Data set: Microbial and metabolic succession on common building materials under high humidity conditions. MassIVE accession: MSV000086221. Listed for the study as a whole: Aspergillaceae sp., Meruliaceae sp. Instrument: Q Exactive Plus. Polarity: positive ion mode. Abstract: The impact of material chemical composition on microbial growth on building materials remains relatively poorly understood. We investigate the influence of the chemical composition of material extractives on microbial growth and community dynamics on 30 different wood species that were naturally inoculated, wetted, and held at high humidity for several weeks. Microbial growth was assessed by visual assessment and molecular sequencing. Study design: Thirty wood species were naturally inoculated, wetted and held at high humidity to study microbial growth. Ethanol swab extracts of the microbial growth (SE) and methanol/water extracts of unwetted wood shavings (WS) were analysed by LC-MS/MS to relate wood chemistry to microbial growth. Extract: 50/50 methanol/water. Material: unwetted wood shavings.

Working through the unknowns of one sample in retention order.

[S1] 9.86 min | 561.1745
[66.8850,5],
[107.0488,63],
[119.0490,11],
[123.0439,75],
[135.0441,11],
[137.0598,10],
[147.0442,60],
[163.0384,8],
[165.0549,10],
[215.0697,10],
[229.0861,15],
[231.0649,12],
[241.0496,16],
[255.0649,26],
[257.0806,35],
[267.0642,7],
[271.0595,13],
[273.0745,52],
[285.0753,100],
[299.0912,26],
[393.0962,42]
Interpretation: Ion formula probably C31H29O10+. Confidence 0.81.
Fragment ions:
- m/z 393.0962 C22H17O7+
- m/z 299.0912 C17H15O5+
- m/z 285.0753 C16H13O5+
- m/z 273.0745 C15H13O5+
- m/z 271.0595 C15H11O5+
- m/z 267.0642 C16H11O4+
- m/z 257.0806 C15H13O4+
- m/z 255.0649 C15H11O4+
- m/z 241.0496 C14H9O4+
- m/z 231.0649 C13H11O4+
- m/z 229.0861 C14H13O3+
- m/z 215.0697 C13H11O3+
- m/z 165.0549 C9H9O3+
- m/z 163.0384 C9H7O3+
- m/z 147.0442 C9H7O2+
- m/z 137.0598 C8H9O2+
- m/z 135.0441 C8H7O2+
- m/z 123.0439 C7H7O2+
- m/z 119.0490 C8H7O+
- m/z 107.0488 C7H7O+

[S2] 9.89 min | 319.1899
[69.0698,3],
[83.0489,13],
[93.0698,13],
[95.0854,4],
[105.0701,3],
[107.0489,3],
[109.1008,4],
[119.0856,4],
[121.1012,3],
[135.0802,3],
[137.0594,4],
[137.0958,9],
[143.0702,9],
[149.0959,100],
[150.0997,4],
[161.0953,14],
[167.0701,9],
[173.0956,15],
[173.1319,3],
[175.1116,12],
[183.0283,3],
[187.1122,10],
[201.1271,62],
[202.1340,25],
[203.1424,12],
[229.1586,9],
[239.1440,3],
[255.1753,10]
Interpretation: Ion formula probably C19H27O4+. Confidence 0.81.
Fragment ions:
- m/z 229.1586 C16H21O+ loss of C3H6O3
- m/z 203.1424 C14H19O+
- m/z 202.1340 C14H18O+•
- m/z 201.1271 C14H17O+
- m/z 187.1122 C13H15O+
- m/z 175.1116 C12H15O+
- m/z 173.0956 C12H13O+
- m/z 167.0701 C9H11O3+
- m/z 161.0953 C11H13O+
- m/z 149.0959 C10H13O+
- m/z 143.0702 C7H11O3+
- m/z 137.0958 C9H13O+
- m/z 137.0594 C8H9O2+
- m/z 119.0856 C9H11+
- m/z 95.0854 C7H11+
- m/z 93.0698 C7H9+
- m/z 83.0489 C5H7O+

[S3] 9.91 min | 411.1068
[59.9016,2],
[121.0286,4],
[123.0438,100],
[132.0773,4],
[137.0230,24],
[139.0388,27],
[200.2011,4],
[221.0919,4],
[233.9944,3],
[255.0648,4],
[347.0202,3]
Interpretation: Ion formula probably C22H19O8+. Confidence 0.55.
Candidates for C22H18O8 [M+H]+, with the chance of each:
- O=C1c2c(cc(O)c(Cc3ccc(O)cc3)c2O)OC(c2ccc(O)c(O)c2)C1O: 0.16
- something else: 0.84
Fragment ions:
- m/z 139.0388 C7H7O3+
- m/z 137.0230 C7H5O3+
- m/z 123.0438 C7H7O2+
- m/z 121.0286 C7H5O2+

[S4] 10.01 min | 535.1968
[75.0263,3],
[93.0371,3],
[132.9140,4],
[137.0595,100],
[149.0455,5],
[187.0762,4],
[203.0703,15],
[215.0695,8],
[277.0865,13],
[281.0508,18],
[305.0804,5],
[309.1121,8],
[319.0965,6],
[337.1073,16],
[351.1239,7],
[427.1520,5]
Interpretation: Ion formula probably C30H31O9+. A better scan would help confirm this. Confidence 0.80.
Fragment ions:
- m/z 427.1520 C27H23O5+
- m/z 351.1239 C21H19O5+
- m/z 337.1073 C20H17O5+
- m/z 319.0965 C20H15O4+
- m/z 309.1121 C19H17O4+
- m/z 305.0804 C19H13O4+
- m/z 277.0865 C18H13O3+
- m/z 215.0695 C13H11O3+
- m/z 203.0703 C12H11O3+
- m/z 137.0595 C8H9O2+

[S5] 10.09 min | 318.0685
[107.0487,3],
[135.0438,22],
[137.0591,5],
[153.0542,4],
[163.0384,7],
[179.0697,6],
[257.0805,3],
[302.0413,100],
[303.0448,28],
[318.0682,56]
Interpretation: Ion formula probably C16H13O7+. What was isolated is the M+1 isotope of that ion. Confidence 0.81.

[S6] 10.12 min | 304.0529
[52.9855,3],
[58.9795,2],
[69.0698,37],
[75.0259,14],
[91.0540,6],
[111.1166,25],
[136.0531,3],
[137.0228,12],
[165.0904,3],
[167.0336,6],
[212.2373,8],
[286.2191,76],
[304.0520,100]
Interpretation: By mass alone: 91.0540 C7H7+, 69.0698 C5H9+.

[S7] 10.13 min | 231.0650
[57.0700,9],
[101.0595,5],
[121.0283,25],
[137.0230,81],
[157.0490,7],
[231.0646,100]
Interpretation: Tentatively 2,4,4'-Trihydroxybenzophenone, O=C(c1ccc(O)cc1)c1ccc(O)cc1O or a related isomer (C13H10O4, [M+H]+). Confidence 0.55.
Candidates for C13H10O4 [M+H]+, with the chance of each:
- 2,4,4'-Trihydroxybenzophenone, O=C(c1ccc(O)cc1)c1ccc(O)cc1O: 0.13
- something else: 0.87
Fragment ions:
- m/z 231.0646 C13H11O4+ precursor
- m/z 137.0230 C7H5O3+ loss of C6H6O
- m/z 121.0283 C7H5O2+

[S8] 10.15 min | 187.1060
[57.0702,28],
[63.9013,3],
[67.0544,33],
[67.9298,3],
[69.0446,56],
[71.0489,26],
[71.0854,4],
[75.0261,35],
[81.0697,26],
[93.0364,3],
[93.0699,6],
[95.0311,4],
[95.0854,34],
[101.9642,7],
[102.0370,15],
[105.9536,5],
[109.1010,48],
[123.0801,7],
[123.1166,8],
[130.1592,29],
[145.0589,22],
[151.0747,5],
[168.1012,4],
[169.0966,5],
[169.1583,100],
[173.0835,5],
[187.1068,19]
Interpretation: Losses from the precursor: C3H6 to 145.0589. By mass alone: 109.1010 C8H13+, 81.0697 C6H9+, 71.0489 C4H7O+, 69.0446 C3H5N2+, 67.0544 C5H7+, 57.0702 C4H9+.

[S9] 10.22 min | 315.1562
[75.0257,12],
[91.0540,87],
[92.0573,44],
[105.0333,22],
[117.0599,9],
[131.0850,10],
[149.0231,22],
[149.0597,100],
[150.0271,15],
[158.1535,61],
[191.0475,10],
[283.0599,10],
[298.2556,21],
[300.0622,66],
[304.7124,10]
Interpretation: Ion formula probably C17H24NaO4+. A better scan would help confirm this.

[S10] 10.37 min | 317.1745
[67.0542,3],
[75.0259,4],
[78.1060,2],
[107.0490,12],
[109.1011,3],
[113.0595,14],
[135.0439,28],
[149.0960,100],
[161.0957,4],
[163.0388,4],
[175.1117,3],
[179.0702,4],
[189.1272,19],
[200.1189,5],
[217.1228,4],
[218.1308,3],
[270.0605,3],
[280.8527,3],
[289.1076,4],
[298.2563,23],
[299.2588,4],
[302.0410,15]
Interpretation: Ion formula probably C19H25O4+. Confidence 0.71.
Fragment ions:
- m/z 189.1272 C13H17O+
- m/z 179.0702 C10H11O3+
- m/z 149.0960 C10H13O+
- m/z 135.0439 C8H7O2+
- m/z 113.0595 C6H9O2+
- m/z 107.0490 C7H7O+

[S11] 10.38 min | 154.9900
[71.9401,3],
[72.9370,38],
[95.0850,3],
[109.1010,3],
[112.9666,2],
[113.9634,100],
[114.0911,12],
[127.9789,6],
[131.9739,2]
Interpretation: Reads as inorganic or metal-containing ion. Confidence 0.80.

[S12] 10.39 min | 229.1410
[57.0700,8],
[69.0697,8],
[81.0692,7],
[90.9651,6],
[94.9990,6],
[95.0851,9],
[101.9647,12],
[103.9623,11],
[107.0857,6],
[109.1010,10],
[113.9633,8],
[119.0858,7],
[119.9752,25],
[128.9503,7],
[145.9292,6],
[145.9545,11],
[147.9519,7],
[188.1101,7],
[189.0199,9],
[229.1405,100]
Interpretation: Ion formula probably C10H22NaO4+. This ion alone may not settle the call.

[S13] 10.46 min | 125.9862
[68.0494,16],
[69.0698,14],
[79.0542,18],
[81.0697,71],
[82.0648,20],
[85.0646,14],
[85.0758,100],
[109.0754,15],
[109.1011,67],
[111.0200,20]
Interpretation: No confident match or formula.

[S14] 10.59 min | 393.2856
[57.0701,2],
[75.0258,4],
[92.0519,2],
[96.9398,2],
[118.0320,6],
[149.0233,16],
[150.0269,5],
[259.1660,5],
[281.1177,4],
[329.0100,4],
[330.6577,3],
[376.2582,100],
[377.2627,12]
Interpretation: Tentative formulas, best first: C21H37N4O3+ (42% of fragment height). If right, neutral C21H36N4O3, [M+H]+. Under C21H37N4O3+: fragments: 376.2582 C21H34N3O3+, 149.0233 C8H5O3+. Losses from the precursor: NH3 to 376.2582.

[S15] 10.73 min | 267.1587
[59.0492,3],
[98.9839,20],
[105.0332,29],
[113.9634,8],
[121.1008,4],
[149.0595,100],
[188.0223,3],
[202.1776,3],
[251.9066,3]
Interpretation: Tentatively 2-(2-butoxyethoxy)ethyl benzoate, CCCCOCCOCCOC(=O)c1ccccc1 (C15H22O4, [M+H]+). Confidence 0.67.
Candidates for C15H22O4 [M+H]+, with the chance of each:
- 2-(2-butoxyethoxy)ethyl benzoate, CCCCOCCOCCOC(=O)c1ccccc1: 0.67
- something else: 0.33
Fragment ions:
- m/z 149.0595 C9H9O2+
- m/z 105.0332 C7H5O+
